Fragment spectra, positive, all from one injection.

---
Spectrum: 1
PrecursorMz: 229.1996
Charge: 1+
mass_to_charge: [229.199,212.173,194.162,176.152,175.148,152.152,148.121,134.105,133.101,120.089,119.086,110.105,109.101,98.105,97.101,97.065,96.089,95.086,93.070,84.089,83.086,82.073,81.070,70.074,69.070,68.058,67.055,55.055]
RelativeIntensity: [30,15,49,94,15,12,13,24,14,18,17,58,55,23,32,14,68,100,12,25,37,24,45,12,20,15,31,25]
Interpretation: Composition C13H26NO2+; not identified further. What was isolated is the M+1 isotope of that ion. RT = 9.9 min

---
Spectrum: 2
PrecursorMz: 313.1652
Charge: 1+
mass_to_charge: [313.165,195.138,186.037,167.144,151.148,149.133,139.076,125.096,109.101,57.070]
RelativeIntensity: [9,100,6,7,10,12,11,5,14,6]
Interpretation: Tentative composition C16H25O6+. RT = 10.6 min.
Fragment ions: 57.070 C4H9+ | 109.101 C8H13+ | 125.096 C8H13O+ (C8H12O5 lost) | 139.076 C8H11O2+ (C8H14O4 lost) | 149.133 C11H17+ (C5H8O6 lost) | 151.148 C11H19+ (C5H6O6 lost) | 167.144 C11H19O+ (C5H6O5 lost) | 195.138 C12H19O2+ (C4H6O4 lost) | 313.165 C16H25O6+ precursor

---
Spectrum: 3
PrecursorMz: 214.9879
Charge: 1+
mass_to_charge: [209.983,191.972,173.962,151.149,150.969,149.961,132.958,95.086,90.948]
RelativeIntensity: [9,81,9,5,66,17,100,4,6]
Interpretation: Reads as inorganic or metal-containing ion. RT = 9.5 min

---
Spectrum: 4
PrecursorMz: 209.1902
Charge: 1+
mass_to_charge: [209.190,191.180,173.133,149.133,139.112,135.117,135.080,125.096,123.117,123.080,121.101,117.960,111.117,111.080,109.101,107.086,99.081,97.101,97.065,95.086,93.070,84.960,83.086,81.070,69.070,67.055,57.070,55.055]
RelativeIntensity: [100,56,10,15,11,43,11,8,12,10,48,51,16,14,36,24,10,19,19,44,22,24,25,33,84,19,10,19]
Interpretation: C14H25O+; most likely C14H26O2 as [M+H-H2O]+. No structure assigned. Likely class: Fatty Acyls. RT = 9.9 min.
Fragment ions: 55.055 C4H7+ (C10H18O lost) | 57.070 C4H9+ (C10H16O lost) | 67.055 C5H7+ (C9H18O lost) | 69.070 C5H9+ (C9H16O lost) | 81.070 C6H9+ (C8H16O lost) | 83.086 C6H11+ (C8H14O lost) | 93.070 C7H9+ (C7H16O lost) | 95.086 C7H11+ (C7H14O lost) | 97.065 C6H9O+ (C8H16 lost) | 97.101 C7H13+ (C7H12O lost) | 99.081 C6H11O+ (C8H14 lost) | 107.086 C8H11+ (C6H14O lost) | 109.101 C8H13+ (C6H12O lost) | 111.080 C7H11O+ (C7H14 lost) | 111.117 C8H15+ (C6H10O lost) | 121.101 C9H13+ (C5H12O lost) | 123.080 C8H11O+ (C6H14 lost) | 123.117 C9H15+ (C5H10O lost) | 125.096 C8H13O+ (C6H12 lost) | 135.117 C10H15+ (C4H10O lost) | 139.112 C9H15O+ (C5H10 lost) | 149.133 C11H17+ (C3H8O lost) | 191.180 C14H23+ (H2O lost) | 209.190 C14H25O+ precursor

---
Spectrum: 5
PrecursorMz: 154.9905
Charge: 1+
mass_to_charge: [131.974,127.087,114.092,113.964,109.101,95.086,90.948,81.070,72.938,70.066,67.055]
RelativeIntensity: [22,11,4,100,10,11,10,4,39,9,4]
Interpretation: Reads as inorganic or metal-containing ion. RT = 9.5 min

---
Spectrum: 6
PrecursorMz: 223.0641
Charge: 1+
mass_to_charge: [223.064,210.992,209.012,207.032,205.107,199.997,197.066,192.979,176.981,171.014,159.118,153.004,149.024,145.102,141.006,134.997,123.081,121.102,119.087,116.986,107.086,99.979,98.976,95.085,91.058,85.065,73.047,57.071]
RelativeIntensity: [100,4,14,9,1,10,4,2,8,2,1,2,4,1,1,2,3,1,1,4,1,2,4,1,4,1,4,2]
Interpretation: Likely chromium adduct ion: CrC7H18NO2Na+. RT = 9.8 min

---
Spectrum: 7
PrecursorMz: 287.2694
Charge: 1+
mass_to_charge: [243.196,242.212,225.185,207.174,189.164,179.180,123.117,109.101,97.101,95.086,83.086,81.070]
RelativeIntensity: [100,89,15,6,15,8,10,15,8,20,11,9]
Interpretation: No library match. No formula scored well. Mass differences fit C2H7N to 242.212. Fragments with one fitting formula: 123.117 C9H15+, 109.101 C8H13+, 97.101 C7H13+, 95.086 C7H11+, 83.086 C6H11+, 81.070 C6H9+. RT = 10.1 min

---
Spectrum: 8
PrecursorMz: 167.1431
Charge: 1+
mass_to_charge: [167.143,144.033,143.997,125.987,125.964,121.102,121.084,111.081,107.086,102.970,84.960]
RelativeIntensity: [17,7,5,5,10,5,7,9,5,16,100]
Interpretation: C11H19O+; most likely C11H18O as [M+H]+. No structure assigned. Much of the strong signal is not assigned to this ion. RT = 10.1 min

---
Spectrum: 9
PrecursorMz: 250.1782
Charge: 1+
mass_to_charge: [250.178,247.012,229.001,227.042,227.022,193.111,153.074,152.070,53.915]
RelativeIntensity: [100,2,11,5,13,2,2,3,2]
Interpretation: Composition C13H25NNaO2+; not identified further. This ion alone may not settle the call. RT = 9.8 min

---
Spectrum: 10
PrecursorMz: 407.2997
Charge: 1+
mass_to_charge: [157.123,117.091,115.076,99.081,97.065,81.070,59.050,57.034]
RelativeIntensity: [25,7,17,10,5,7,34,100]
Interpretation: [M+H]+ of C21H42O7; best candidate, uncertain: C=CCOCC(C)OCC(C)OCC(C)OCC(C)OCC(C)OCC(C)O. Likely class: Organooxygen compounds. RT = 10.6 min.
Fragment ions: 57.034 C3H5O+ | 59.050 C3H7O+ | 81.070 C6H9+ | 97.065 C6H9O+ | 99.081 C6H11O+ | 115.076 C6H11O2+ | 117.091 C6H13O2+ | 157.123 C9H17O2+
Ranked candidates for C21H42O7 [M+H]+: C=CCOCC(C)OCC(C)OCC(C)OCC(C)OCC(C)OCC(C)O: 0.55 | something else: 0.45

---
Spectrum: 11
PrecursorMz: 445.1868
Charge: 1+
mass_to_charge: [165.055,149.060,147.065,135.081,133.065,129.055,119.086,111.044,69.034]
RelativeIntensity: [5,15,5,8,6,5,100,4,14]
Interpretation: C24H29O8+; most likely C24H28O8 as [M+H]+. No structure assigned. RT = 9.6 min.
Fragment ions: 69.034 C4H5O+ | 111.044 C6H7O2+ | 119.086 C9H11+ | 129.055 C6H9O3+ | 133.065 C9H9O+ | 135.081 C9H11O+ | 147.065 C6H11O4+ | 149.060 C9H9O2+ | 165.055 C9H9O3+

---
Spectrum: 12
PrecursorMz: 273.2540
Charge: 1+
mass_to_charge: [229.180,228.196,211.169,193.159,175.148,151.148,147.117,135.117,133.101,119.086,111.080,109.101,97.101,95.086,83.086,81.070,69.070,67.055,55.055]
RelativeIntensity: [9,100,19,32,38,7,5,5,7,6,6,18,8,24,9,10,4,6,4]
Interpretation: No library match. Tentative formulas, best first: C15H33N2O2+, score 0.22. Mass differences fit C2H7N to 228.196. Fragments with one fitting formula: 151.148 C11H19+, 109.101 C8H13+, 97.101 C7H13+, 95.086 C7H11+, 83.086 C6H11+, 81.070 C6H9+, 67.055 C5H7+. RT = 9.9 min

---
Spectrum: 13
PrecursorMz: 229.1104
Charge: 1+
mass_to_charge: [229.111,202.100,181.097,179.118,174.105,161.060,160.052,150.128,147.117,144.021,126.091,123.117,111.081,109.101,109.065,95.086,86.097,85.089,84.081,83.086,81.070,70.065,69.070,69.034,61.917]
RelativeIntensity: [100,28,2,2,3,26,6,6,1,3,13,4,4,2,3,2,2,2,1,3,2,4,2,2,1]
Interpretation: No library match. Tentative formulas, best first: C11H18ClN2O+, score 0.24. Mass differences fit HCN to 202.100. Fragments with one fitting formula: 150.128 C10H16N+, 126.091 C7H12NO+, 123.117 C9H15+, 111.081 C7H11O+, 109.101 C8H13+, 109.065 C7H9O+, 95.086 C7H11+, 86.097 C5H12N+, 83.086 C6H11+, 81.070 C6H9+, 70.065 C4H8N+, 69.070 C5H9+, 69.034 C4H5O+. RT = 10.7 min

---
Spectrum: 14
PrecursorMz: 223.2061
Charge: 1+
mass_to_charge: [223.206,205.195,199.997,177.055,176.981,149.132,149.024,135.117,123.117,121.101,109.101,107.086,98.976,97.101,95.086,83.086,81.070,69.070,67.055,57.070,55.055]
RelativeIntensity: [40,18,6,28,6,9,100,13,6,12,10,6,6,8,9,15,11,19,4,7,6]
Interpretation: Composition C15H27O+; not identified further. Much of the strong signal is not assigned to this ion. RT = 10.6 min

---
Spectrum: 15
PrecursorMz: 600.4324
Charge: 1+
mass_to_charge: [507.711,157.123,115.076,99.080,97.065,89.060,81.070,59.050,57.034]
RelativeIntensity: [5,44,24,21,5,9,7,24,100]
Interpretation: C29H62NO11+; most likely C29H58O11 as [M+NH4]+. No structure assigned. RT = 10.7 min.
Fragment ions: 57.034 C3H5O+ | 59.050 C3H7O+ | 81.070 C6H9+ | 89.060 C4H9O2+ | 97.065 C6H9O+ | 99.080 C6H11O+ | 115.076 C6H11O2+ | 157.123 C9H17O2+

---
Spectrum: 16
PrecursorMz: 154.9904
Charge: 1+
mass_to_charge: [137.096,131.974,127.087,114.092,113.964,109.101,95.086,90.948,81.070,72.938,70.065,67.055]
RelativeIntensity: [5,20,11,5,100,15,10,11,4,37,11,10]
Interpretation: Likely iron adduct ion: FeC4H7N2O+. RT = 9.8 min

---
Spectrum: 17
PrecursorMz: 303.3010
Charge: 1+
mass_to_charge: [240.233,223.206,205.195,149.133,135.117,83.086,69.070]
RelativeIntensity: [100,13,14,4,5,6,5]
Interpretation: Tentative composition C17H39N2O2+. RT = 10.6 min.
Fragment ions: 69.070 C5H9+ | 83.086 C6H11+ | 135.117 C10H15+ (C7H24N2O2 lost) | 149.133 C11H17+ (C6H22N2O2 lost) | 240.233 C15H30NO+ (C2H9NO lost)

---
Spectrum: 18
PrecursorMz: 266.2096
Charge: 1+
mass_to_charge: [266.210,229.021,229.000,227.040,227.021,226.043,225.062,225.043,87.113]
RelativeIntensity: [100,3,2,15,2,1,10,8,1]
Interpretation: Composition C14H29NNaO2+; not identified further. This ion alone may not settle the call. RT = 9.8 min

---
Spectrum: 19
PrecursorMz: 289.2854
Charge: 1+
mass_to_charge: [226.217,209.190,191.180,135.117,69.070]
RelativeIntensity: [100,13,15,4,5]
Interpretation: Tentative composition C16H37N2O2+. RT = 9.9 min.
Fragment ions: 69.070 C5H9+ | 135.117 C10H15+ (C6H22N2O2 lost) | 226.217 C14H28NO+ (C2H9NO lost)

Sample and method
Source given for the study: 818|Bacteroides thetaiotaomicron
Acquired on: Q Exactive
Study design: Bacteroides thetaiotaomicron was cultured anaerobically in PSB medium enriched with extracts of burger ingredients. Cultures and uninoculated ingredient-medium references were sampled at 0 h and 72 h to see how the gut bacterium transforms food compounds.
Run details: extract: C18 SPE, methanol-water (1:1); time: 0 h; medium: PSB; treatment: Buns extract; method: C18 reverse phase, positive mode, Q Exactive
Data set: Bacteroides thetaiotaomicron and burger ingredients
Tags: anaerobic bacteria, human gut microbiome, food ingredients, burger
